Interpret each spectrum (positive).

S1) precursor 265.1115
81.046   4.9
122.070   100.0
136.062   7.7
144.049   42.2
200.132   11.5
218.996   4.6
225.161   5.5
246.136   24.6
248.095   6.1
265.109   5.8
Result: Ion formula probably C12H17N4OS+. A better scan would help confirm this. RT = 0.5 min.
Fragment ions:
m/z 265.109 C12H17N4OS+ (precursor)
m/z 122.070 C6H8N3+ (loss of C6H9NOS)

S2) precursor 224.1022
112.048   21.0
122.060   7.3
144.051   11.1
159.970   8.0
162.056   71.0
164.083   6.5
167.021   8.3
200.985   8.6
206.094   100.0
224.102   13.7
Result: Ion formula probably C10H14N3O3+. A better scan would help confirm this. RT = 0.6 min

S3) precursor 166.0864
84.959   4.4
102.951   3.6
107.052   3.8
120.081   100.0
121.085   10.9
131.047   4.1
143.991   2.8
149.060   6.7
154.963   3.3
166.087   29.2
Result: Likely Phenylalanine, NC(Cc1ccccc1)C(=O)O (C9H11NO2, [M+H]+). A better scan would help confirm this. RT = 0.6 min.
Possible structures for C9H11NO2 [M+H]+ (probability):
Phenylalanine, NC(Cc1ccccc1)C(=O)O, p=76%
other, p=24%
Fragment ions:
m/z 166.087 C9H12NO2+ (precursor)
m/z 149.060 C9H9O2+ (loss of NH3)
m/z 120.081 C8H10N+ phenylalanine immonium

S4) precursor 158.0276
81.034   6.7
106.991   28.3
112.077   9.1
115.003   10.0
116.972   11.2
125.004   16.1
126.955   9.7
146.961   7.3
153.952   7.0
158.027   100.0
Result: Ion formula probably C6H8NO2S+. A better scan would help confirm this. RT = 0.8 min

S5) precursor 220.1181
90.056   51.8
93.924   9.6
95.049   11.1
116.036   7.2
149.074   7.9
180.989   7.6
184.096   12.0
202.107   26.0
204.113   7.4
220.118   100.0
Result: Ion formula C9H18NO5+; adduct and structure open. RT = 0.8 min

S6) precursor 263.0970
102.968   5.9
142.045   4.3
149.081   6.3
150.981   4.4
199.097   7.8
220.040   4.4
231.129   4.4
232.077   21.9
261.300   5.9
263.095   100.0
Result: Likely Thiochrome, CC1=C(CCO)SC2=Nc3nc(C)ncc3CN21 (C12H14N4OS, [M+H]+). RT = 0.8 min.
Possible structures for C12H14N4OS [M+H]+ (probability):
Thiochrome, CC1=C(CCO)SC2=Nc3nc(C)ncc3CN21, p=84%
other, p=16%
Fragment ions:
m/z 263.095 C12H15N4OS+ (precursor)
m/z 232.077 C11H12N4S+•
m/z 220.040 C9H8N4OS+•
m/z 199.097 C11H11N4+ (loss of CH4OS)
m/z 149.081 C7H9N4+ (loss of C5H6OS)

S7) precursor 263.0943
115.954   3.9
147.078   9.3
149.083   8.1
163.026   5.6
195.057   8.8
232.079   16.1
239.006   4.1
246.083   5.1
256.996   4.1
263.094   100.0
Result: Ion formula C12H15N4OS+; adduct and structure open. A better scan would help confirm this. RT = 0.9 min

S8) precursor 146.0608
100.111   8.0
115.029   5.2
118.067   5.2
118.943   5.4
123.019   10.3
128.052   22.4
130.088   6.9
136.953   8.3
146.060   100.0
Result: Ion formula C9H8NO+; adduct and structure open. A better scan would help confirm this. RT = 1.0 min

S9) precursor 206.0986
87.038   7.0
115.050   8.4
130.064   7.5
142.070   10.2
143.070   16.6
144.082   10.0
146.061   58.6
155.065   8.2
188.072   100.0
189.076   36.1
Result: Low-mass fragments fit 130.064 C9H8N+. RT = 1.5 min

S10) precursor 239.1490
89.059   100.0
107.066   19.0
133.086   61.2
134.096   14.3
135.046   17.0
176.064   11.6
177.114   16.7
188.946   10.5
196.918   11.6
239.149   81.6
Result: [M+H]+ of C10H22O6; best candidate, uncertain: pentaethylene glycol, OCCOCCOCCOCCOCCO. RT = 1.7 min.
Possible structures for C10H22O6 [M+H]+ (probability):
pentaethylene glycol, OCCOCCOCCOCCOCCO, p=52%
2-[2-[1-[2-(2-hydroxyethoxy)ethoxy]ethoxy]ethoxy]ethanol, CC(OCCOCCO)OCCOCCO, p=5%
other, p=43%
Fragment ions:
m/z 239.149 C10H23O6+ (precursor)
m/z 133.086 C6H13O3+ (loss of C4H10O3)
m/z 89.059 C4H9O2+ (loss of C6H14O4)

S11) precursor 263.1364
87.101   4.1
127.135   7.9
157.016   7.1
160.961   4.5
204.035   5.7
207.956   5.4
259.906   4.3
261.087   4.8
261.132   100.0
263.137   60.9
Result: Ion formula probably C12H20N2NaO3+. This ion alone may not settle the call. RT = 1.8 min

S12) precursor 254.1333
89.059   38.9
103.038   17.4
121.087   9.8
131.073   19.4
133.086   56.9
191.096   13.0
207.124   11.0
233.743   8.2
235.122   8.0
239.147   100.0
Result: Low-mass fragments fit 103.038 C4H7O3+, 89.059 C4H9O2+. RT = 1.8 min

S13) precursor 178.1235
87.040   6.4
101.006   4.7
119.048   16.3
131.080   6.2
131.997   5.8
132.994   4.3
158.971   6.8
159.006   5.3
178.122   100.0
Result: Ion formula probably C11H16NO+. A better scan would help confirm this. RT = 1.9 min

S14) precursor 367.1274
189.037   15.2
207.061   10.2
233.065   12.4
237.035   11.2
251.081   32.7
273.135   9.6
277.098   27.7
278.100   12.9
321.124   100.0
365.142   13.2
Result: C20H19N2O5+; most likely C20H18N2O5 as [M+H]+. No structure assigned. A better scan would help confirm this. RT = 2.1 min.
Fragment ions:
m/z 321.124 C19H17N2O3+ (loss of CH2O2)
m/z 251.081 C15H11N2O2+ (loss of C5H8O3)

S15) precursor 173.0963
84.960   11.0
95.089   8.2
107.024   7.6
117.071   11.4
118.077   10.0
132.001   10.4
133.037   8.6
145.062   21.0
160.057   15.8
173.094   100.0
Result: Ion formula probably C12H13O+. RT = 2.1 min

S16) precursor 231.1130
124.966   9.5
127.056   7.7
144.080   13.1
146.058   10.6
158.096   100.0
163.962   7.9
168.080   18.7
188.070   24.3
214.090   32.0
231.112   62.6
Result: C13H15N2O2+; most likely C13H14N2O2 as [M+H]+. No structure assigned. RT = 2.2 min.
Possible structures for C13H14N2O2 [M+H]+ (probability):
Tetrahydroharman-3-carboxylic acid, CC1NC(C(=O)O)Cc2c1[nH]c1ccccc21, p=39%
other, p=61%
Fragment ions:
m/z 231.112 C13H15N2O2+ (precursor)
m/z 188.070 C11H10NO2+ (loss of C2H5N)
m/z 168.080 C12H10N+ (loss of CH5NO2)
m/z 158.096 C11H12N+ (loss of C2H3NO2)
m/z 144.080 C10H10N+ (loss of C3H5NO2)

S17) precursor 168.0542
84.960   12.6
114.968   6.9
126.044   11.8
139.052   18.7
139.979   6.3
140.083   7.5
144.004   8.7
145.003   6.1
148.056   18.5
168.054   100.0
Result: Mass differences fit C2H2O to 126.044. RT = 2.2 min

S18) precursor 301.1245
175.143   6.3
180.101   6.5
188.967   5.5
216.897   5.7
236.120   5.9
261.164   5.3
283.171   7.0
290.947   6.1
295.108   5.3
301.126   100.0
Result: Ion formula probably C12H22NaO7+. This ion alone may not settle the call. RT = 2.4 min

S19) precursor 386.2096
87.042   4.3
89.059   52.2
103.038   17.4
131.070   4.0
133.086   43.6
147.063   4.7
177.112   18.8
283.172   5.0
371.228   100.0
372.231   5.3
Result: Reads as magnesium adduct ion (MgC13H34N2O9+). RT = 2.5 min

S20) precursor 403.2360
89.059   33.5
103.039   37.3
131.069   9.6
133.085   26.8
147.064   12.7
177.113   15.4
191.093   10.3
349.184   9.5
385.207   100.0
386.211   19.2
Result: Reads as magnesium adduct ion (MgC14H36N4O6Na+). RT = 2.5 min

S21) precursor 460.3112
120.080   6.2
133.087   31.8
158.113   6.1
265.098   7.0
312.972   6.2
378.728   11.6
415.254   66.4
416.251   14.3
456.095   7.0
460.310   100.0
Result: Ion formula probably C20H46NO10+. A better scan would help confirm this. RT = 2.6 min

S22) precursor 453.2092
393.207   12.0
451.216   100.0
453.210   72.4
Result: Ion formula C18H38KO10+; adduct and structure open. This ion alone may not settle the call. RT = 2.6 min

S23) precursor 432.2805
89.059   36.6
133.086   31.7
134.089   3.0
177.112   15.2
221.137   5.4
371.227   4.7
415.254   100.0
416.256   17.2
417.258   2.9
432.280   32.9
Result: Likely Nonaethylene glycol, OCCOCCOCCOCCOCCOCCOCCOCCOCCO (C18H38O10, [M+NH4]+). Likely class: Organooxygen compounds. RT = 2.6 min.
Possible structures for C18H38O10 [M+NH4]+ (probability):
Nonaethylene glycol, OCCOCCOCCOCCOCCOCCOCCOCCOCCO, p=87%
other, p=13%
Fragment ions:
m/z 432.280 C18H42NO10+ (precursor)
m/z 415.254 C18H39O10+ (loss of NH3)
m/z 371.227 C16H35O9+ (loss of C2H7NO)
m/z 221.137 C10H21O5+
m/z 177.112 C8H17O4+
m/z 133.086 C6H13O3+
m/z 89.059 C4H9O2+

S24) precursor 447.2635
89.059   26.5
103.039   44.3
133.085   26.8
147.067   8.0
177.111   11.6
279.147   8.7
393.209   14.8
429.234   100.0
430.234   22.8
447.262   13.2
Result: Low-mass fragments fit 103.039 C4H7O3+, 89.059 C4H9O2+. RT = 2.6 min

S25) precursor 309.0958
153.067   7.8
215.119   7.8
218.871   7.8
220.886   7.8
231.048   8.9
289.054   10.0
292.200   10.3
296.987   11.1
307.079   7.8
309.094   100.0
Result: Ion formula probably C14H14N4NaO3+. This ion alone may not settle the call. RT = 2.6 min

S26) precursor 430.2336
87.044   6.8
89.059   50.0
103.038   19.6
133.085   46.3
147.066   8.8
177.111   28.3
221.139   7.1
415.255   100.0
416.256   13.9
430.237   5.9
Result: Low-mass fragments fit 89.059 C4H9O2+, 87.044 C4H7O2+. RT = 2.6 min

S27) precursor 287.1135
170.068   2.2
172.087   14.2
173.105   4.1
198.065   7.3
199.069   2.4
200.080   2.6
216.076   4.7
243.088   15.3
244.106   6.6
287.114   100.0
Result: Ion formula C14H15N4O3+; adduct and structure open. RT = 2.7 min

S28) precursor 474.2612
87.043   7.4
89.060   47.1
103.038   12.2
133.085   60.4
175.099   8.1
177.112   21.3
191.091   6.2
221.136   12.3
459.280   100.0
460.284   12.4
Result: Low-mass fragments fit 103.038 C4H7O3+, 89.060 C4H9O2+, 87.043 C4H7O2+. RT = 2.7 min

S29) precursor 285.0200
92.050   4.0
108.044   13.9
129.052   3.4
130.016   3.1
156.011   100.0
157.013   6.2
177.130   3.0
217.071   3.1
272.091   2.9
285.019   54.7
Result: Likely Sulfachloropyridazine, Nc1ccc(S(=O)(=O)Nc2ccc(Cl)nn2)cc1 (C10H9ClN4O2S, [M+H]+). Likely class: Benzene and substituted derivatives. RT = 2.8 min.
Possible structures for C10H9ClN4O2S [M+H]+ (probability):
Sulfachloropyridazine, Nc1ccc(S(=O)(=O)Nc2ccc(Cl)nn2)cc1, p=88%
Sulfaclozine, Nc1ccc(S(=O)(=O)Nc2cncc(Cl)n2)cc1, p=4%
other, p=8%
Fragment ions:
m/z 285.019 C10H10ClN4O2S+ (precursor)
m/z 156.011 C6H6NO2S+ (loss of C4H4ClN3)
m/z 108.044 C6H6NO+ (loss of C4H4ClN3OS)

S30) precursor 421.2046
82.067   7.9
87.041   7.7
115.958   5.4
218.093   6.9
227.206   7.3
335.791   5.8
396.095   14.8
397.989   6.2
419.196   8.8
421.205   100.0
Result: Ion formula probably C17H34NaO10+. This ion alone may not settle the call. RT = 2.8 min

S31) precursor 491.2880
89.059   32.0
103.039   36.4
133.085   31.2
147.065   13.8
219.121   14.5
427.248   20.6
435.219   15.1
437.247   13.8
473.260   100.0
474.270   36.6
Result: Low-mass fragments fit 103.039 C4H7O3+, 89.059 C4H9O2+. RT = 2.8 min

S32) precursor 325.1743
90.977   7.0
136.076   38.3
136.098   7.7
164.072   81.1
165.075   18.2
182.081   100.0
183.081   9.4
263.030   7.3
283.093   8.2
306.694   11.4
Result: Ion formula probably C16H25N2O5+. A better scan would help confirm this. RT = 2.8 min.
Fragment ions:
m/z 183.081 C13H11O+ (loss of C3H14N2O4)
m/z 182.081 C9H12NO3+ (loss of C7H13NO2)
m/z 136.076 C8H10NO+ (loss of C8H15NO4)

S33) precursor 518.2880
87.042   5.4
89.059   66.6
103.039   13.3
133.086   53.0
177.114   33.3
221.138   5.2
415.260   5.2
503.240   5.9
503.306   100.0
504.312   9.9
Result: Low-mass fragments fit 103.039 C4H7O3+, 89.059 C4H9O2+. RT = 2.8 min

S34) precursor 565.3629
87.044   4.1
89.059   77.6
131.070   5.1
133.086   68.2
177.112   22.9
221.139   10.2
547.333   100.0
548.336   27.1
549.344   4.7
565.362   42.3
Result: Low-mass fragments fit 131.070 C6H11O3+, 89.059 C4H9O2+. RT = 2.9 min

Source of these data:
Sample origin: Homo sapiens
Mass spectrometer: maXis
Study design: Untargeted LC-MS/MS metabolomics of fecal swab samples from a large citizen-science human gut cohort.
Material: feces
Clinical group: healthy
Extract: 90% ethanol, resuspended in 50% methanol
Data set: AmericanGut3K dataset
Keywords: Fecal
